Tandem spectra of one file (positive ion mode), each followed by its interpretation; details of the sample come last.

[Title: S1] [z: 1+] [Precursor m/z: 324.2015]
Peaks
97.0654 <999> (C6H9O+)
123.0810 <710> (C8H11O+)
131.0708 <551> (C6H11O3+)
95.0863 <529> (C7H11+)
101.0603 <487> (C5H9O2+)
186.0914 <371>
99.0447 <368> (C5H7O2+)
113.0602 <360> (C6H9O2+)
59.0500 <320> (C3H7O+)
111.0809 <236> (C7H11O+)
139.0757 <213> (C8H11O2+)
137.0964 <192> (C9H13O+)
55.0551 <163> (C4H7+)
57.0708 <163> (C4H9+)
179.1067 <162> (C11H15O2+)
71.0499 <157> (C4H7O+)
69.0706 <152> (C5H9+)
111.0445 <149> (C6H7O2+)
109.0652 <137> (C7H9O+)
121.1014 <135> (C9H13+)
125.0602 <132> (C7H9O2+)
99.0808 <126> (C6H11O+)
//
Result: Likely formula C14H26O7 ([M+NH4]+, ion C14H30NO7+). It comes off at 10.0 min.

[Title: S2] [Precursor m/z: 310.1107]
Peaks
59.0500 <999> (C3H7O+)
236.0744 <872> (C12H14NO2S+)
310.1111 <739> (precursor)
220.0794 <728> (C12H14NOS+)
219.0716 <221> (C12H13NOS+•)
117.0915 <171> (C6H13O2+)
171.1044 <134>
205.0558 <110> (C11H11NOS+•)
123.0809 <105> (C8H11O+)
57.0344 <93> (C3H5O+)
237.0772 <86>
97.0655 <79> (C6H9O+)
221.0505 <74>
221.0827 <61>
295.0880 <57>
139.0757 <56> (C8H11O2+)
218.0638 <56> (C12H12NOS+)
115.0758 <51> (C6H11O2+)
109.0654 <51> (C7H9O+)
60.0534 <50>
203.0933 <44>
251.1271 <43>
//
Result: Best ion formula, uncertain: C15H20NO4S+. It comes off at 9.9 min.

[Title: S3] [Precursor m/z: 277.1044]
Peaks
277.1055 <999> (precursor)
157.0499 <456> (C7H9O4+)
113.0602 <273> (C6H9O2+)
97.0655 <263> (C6H9O+)
217.1071 <261>
173.0811 <175> (C8H13O4+)
260.0635 <154>
123.0809 <146> (C8H11O+)
85.0655 <144> (C5H9O+)
111.0446 <140> (C6H7O2+)
83.0499 <137> (C5H7O+)
88.0223 <128>
101.0603 <122> (C5H9O2+)
115.0759 <122> (C6H11O2+)
201.0762 <118> (C9H13O5+)
111.0810 <103> (C7H11O+)
189.0894 <101> (C10H14NaO2+)
125.0604 <98> (C7H9O2+)
185.0813 <94> (C9H13O4+)
171.0655 <91> (C8H11O4+)
155.0707 <87> (C8H11O3+)
89.0603 <83> (C4H9O2+)
//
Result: Best ion formula, uncertain: C13H18NaO5+. This ion alone may not settle the call. It comes off at 10.0 min.

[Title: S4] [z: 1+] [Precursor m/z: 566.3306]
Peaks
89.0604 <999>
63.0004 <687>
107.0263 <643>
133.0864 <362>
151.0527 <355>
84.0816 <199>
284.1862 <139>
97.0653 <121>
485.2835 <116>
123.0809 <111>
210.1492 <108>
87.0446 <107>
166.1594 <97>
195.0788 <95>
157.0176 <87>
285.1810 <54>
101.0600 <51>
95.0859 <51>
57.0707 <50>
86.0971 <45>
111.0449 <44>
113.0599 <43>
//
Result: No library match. No confident formula. Low-mass fragments fit 166.1594 C11H20N+, 133.0864 C6H13O3+, 123.0809 C8H11O+, 101.0600 C5H9O2+, 97.0653 C6H9O+, 95.0859 C7H11+, 89.0604 C4H9O2+, 87.0446 C4H7O2+, 84.0816 C5H10N+, 57.0707 C4H9+. Possible markers: 133.0864 (polyethylene glycol unit), 89.0604 (polyethylene glycol unit), 84.0816 (lysine or pipecolate immonium). It comes off at 10.0 min.

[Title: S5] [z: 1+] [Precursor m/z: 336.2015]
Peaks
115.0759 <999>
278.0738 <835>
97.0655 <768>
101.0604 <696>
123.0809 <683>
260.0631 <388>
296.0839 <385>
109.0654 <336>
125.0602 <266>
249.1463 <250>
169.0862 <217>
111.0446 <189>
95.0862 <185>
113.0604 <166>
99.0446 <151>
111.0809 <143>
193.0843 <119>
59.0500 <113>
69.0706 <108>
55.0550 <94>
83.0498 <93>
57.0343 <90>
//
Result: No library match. No confident formula. Low-mass fragments fit 125.0602 C7H9O2+, 123.0809 C8H11O+, 115.0759 C6H11O2+, 113.0604 C6H9O2+, 111.0809 C7H11O+, 111.0446 C6H7O2+, 109.0654 C7H9O+, 101.0604 C5H9O2+, 99.0446 C5H7O2+, 97.0655 C6H9O+, 95.0862 C7H11+, 83.0498 C5H7O+, 69.0706 C5H9+, 59.0500 C3H7O+, 57.0343 C3H5O+, 55.0550 C4H7+. It comes off at 10.0 min.

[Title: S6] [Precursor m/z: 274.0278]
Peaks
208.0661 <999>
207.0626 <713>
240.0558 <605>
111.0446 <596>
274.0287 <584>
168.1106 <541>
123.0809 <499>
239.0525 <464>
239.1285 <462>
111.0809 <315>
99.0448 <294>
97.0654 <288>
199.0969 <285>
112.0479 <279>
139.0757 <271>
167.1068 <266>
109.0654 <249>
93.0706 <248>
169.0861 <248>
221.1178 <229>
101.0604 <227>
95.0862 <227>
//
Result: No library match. No confident formula. It comes off at 10.0 min.

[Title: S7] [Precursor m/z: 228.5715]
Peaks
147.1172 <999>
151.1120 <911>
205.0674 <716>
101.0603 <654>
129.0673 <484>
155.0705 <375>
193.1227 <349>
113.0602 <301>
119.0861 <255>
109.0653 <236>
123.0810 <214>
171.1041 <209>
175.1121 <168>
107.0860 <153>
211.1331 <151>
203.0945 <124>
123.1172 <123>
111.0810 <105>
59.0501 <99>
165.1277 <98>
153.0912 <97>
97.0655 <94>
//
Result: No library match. No confident formula. It comes off at 10.0 min.

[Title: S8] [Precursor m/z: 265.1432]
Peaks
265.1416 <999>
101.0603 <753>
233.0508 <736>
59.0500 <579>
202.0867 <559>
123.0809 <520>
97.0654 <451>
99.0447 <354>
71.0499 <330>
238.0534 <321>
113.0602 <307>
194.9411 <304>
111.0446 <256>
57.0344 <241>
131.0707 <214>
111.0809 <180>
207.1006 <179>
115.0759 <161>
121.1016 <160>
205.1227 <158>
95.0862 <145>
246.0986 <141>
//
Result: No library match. No confident formula. Neutral losses: C2H4O2 to 205.1227. Low-mass fragments fit 131.0707 C6H11O3+, 123.0809 C8H11O+, 121.1016 C9H13+, 115.0759 C6H11O2+, 113.0602 C6H9O2+, 111.0809 C7H11O+, 111.0446 C6H7O2+, 101.0603 C5H9O2+, 99.0447 C5H7O2+, 97.0654 C6H9O+, 95.0862 C7H11+, 71.0499 C4H7O+, 59.0500 C3H7O+, 57.0344 C3H5O+. It comes off at 10.0 min.

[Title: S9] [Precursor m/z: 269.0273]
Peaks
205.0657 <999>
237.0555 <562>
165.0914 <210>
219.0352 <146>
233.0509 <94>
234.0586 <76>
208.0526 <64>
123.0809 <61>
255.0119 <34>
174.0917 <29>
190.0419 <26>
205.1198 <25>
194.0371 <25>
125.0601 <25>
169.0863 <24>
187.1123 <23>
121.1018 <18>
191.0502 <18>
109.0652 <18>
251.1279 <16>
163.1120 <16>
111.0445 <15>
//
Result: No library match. Ranked ion formulas (unconfirmed): C15H9O3S+ (score 0.29, explains 53%). It comes off at 10.0 min.

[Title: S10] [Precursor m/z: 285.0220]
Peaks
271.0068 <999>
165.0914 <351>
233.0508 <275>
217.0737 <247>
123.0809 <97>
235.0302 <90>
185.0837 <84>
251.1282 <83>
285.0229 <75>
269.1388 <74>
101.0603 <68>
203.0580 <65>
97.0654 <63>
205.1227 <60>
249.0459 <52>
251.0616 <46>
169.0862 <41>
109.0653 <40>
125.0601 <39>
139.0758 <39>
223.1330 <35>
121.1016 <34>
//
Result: Reads as metal adduct ion. It comes off at 9.9 min.

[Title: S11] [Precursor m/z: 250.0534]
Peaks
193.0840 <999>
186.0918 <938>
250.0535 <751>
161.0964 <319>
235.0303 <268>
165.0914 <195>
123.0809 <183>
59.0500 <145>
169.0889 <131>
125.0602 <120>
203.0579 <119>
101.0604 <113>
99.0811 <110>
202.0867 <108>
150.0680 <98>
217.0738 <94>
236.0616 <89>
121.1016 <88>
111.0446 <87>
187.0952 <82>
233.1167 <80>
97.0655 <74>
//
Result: Best ion formula, uncertain: C12H12NO3S+. This ion alone may not settle the call. It comes off at 10.0 min.

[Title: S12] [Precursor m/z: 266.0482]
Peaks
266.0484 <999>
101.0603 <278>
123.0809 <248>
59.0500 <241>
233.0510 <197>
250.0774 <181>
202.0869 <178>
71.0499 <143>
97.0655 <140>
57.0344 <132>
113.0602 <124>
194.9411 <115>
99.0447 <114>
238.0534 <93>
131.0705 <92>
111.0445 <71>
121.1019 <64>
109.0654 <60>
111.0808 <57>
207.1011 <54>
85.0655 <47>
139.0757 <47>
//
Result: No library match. Ranked ion formulas (unconfirmed): C12H12NO4S+ (score 0.79, explains 78%). If right, neutral C12H11NO4S, [M+H]+. Assuming C12H12NO4S+: peaks explained: 202.0869 C12H12NO2+, 113.0602 C6H9O2+, 111.0445 C6H7O2+, 109.0654 C7H9O+, 99.0447 C5H7O2+, 97.0655 C6H9O+, 71.0499 C4H7O+, 59.0500 C3H7O+, 57.0344 C3H5O+. Neutral losses: CO to 238.0534. It comes off at 9.9 min.

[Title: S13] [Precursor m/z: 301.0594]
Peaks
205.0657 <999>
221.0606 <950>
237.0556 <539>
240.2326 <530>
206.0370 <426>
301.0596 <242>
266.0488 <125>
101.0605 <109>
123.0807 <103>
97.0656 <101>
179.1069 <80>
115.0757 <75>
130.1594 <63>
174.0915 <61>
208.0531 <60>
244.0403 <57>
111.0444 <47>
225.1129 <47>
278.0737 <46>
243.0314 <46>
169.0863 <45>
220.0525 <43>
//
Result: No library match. No confident formula. Low-mass fragments fit 115.0757 C6H11O2+, 101.0605 C5H9O2+, 97.0656 C6H9O+. It comes off at 10.0 min.

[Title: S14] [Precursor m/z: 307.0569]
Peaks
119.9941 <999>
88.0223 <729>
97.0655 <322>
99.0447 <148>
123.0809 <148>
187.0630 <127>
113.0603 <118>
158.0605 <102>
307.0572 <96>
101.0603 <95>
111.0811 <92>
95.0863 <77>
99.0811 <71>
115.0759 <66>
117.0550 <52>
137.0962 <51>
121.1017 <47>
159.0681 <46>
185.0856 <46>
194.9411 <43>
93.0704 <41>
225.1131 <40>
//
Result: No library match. Ranked ion formulas (unconfirmed): C14H15N2O2S2+ (score 0.68, explains 91%). If right, neutral C14H14N2O2S2, [M+H]+. Assuming C14H15N2O2S2+: assigned ions: 158.0605 C10H8NO+, 123.0809 C8H11O+, 119.9941 C3H6NS2+, 115.0759 C6H11O2+, 113.0603 C6H9O2+, 111.0811 C7H11O+, 101.0603 C5H9O2+, 99.0811 C6H11O+, 99.0447 C5H7O2+, 97.0655 C6H9O+, 95.0863 C7H11+, 93.0704 C7H9+, 88.0223 C3H6NS+. It comes off at 9.9 min.

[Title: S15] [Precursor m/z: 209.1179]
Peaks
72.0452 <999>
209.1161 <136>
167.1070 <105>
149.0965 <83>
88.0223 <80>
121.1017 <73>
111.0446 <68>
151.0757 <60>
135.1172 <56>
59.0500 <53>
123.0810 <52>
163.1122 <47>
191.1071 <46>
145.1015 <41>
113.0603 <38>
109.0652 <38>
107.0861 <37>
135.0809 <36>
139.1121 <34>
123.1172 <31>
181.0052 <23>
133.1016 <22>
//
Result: Likely formula C12H16O3 ([M+H]+, ion C12H17O3+). Some main peaks are unassigned, so the spectrum may be mixed. It comes off at 10.0 min.

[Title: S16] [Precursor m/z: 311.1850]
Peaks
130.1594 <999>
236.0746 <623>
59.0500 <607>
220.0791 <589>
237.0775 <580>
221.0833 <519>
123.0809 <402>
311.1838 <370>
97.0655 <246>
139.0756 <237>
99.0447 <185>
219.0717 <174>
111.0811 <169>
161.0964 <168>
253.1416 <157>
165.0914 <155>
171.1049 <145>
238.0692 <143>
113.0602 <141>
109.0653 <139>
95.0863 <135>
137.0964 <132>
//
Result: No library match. No confident formula. Low-mass fragments fit 130.1594 C8H20N+, 123.0809 C8H11O+, 113.0602 C6H9O2+, 111.0811 C7H11O+, 109.0653 C7H9O+, 99.0447 C5H7O2+, 97.0655 C6H9O+, 95.0863 C7H11+, 59.0500 C3H7O+. It comes off at 10.0 min.

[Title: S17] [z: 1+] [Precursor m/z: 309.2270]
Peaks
59.0500 <999> (C3H7O+)
236.0745 <327>
220.0795 <226>
117.0915 <130> (C6H13O2+)
121.9898 <107>
219.0717 <95>
123.0810 <92> (C8H11O+)
57.0344 <82> (C3H5O+)
97.0655 <79> (C6H9O+)
88.0223 <75>
205.0562 <60>
171.1045 <57>
251.1267 <53>
221.0508 <50>
109.0655 <45> (C7H9O+)
95.0862 <45> (C7H11+)
111.0809 <40> (C7H11O+)
115.0759 <35>
121.1017 <34>
139.0758 <34>
155.0724 <33>
203.0923 <33>
//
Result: [M+H]+ of C15H32O6; a weak lead is PPG (5), CC(O)COC(C)COC(C)COC(C)COC(C)CO or something close to it. It comes off at 9.9 min.
Structure candidates for C15H32O6 [M+H]+, most likely first: PPG (5), CC(O)COC(C)COC(C)COC(C)COC(C)CO (43%); CC(O)COC(C)COCC(C)OCC(C)OCC(C)O (6%); 2-[2-(2-hydroxypropoxy)propoxy]-7-methyloctane-1,5,7-triol, CC(O)COC(C)COC(CO)CCC(O)CC(C)(C)O (4%); something else (47%)

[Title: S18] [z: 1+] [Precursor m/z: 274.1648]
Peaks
207.0626 <999>
239.0524 <855>
111.0446 <675> (C6H7O2+)
123.0808 <590> (C8H11O+)
111.0810 <455> (C7H11O+)
168.1103 <403>
93.0706 <388> (C7H9+)
99.0448 <367> (C5H7O2+)
112.0479 <357>
239.1283 <354> (C13H19O4+)
95.0862 <337> (C7H11+)
169.0865 <329> (C9H13O3+)
97.0655 <325> (C6H9O+)
113.0602 <324> (C6H9O2+)
199.0968 <271> (C10H15O4+)
139.0756 <247> (C8H11O2+)
193.1229 <244> (C12H17O2+)
221.1179 <236> (C13H17O3+)
109.0654 <231> (C7H9O+)
167.1071 <228> (C10H15O2+)
101.0605 <222> (C5H9O2+)
121.1017 <200> (C9H13+)
//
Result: Best ion formula, uncertain: C13H24NO5+. A better scan would help confirm this. It comes off at 10.0 min.
Structure candidates for C13H20O5 [M+NH4]+, most likely first: CC1CC(C)(C2OC(=O)C(C)C(O)C2C)OC1=O (23%); CC(=O)C1(C)CC2(O)CC(C)(C(C)=O)OC2(C)O1 (5%); something else (72%)

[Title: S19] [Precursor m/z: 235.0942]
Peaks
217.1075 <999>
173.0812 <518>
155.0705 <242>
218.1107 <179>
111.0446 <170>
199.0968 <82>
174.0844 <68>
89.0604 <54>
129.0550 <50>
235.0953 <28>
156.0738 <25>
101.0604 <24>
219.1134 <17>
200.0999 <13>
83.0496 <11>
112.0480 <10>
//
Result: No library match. No confident formula. Low-mass fragments fit 111.0446 C6H7O2+, 89.0604 C4H9O2+. It comes off at 9.9 min.

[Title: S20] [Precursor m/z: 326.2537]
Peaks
59.0500 <999> (C3H7O+)
98.9848 <670>
117.0915 <373> (C6H13O2+)
123.0809 <174> (C8H11O+)
97.0655 <164> (C6H9O+)
115.0759 <118> (C6H11O2+)
174.9926 <103>
139.0756 <101> (C8H11O2+)
57.0344 <90> (C3H5O+)
109.0654 <84> (C7H9O+)
95.0863 <80> (C7H11+)
101.0604 <74> (C5H9O2+)
113.0603 <73> (C6H9O2+)
169.0867 <70> (C9H13O3+)
121.1016 <69> (C9H13+)
111.0810 <68> (C7H11O+)
175.1331 <62> (C9H19O3+)
179.1070 <53> (C11H15O2+)
99.0446 <52> (C5H7O2+)
57.0708 <51> (C4H9+)
220.0798 <51>
95.0498 <51> (C6H7O+)
//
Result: Tentatively PPG (5), CC(O)COC(C)COC(C)COC(C)COC(C)CO (C15H32O6, [M+NH4]+). It comes off at 9.9 min.
Structure candidates for C15H32O6 [M+NH4]+, most likely first: PPG (5), CC(O)COC(C)COC(C)COC(C)COC(C)CO (53%); something else (47%)

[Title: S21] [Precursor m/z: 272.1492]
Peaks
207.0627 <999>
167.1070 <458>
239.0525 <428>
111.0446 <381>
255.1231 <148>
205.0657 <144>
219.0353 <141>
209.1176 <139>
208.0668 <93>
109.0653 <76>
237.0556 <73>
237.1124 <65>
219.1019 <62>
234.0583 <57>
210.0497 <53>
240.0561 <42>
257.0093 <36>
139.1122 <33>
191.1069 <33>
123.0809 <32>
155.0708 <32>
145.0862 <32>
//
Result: Likely formula C13H18O5 ([M+NH4]+, ion C13H22NO5+). It comes off at 9.9 min.

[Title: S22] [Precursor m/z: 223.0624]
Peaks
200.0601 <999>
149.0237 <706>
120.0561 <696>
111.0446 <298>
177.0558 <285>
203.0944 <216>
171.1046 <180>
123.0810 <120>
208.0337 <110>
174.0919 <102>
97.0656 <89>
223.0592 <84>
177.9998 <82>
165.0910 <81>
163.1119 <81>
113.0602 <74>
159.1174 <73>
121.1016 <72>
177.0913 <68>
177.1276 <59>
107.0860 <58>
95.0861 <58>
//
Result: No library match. No confident formula. Low-mass fragments fit 113.0602 C6H9O2+, 111.0446 C6H7O2+, 107.0860 C8H11+, 97.0656 C6H9O+, 95.0861 C7H11+. It comes off at 9.9 min.

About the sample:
Source given for the study: environmental samples
Material: fracking fluid
Method: amino acid targeted analysis
Project: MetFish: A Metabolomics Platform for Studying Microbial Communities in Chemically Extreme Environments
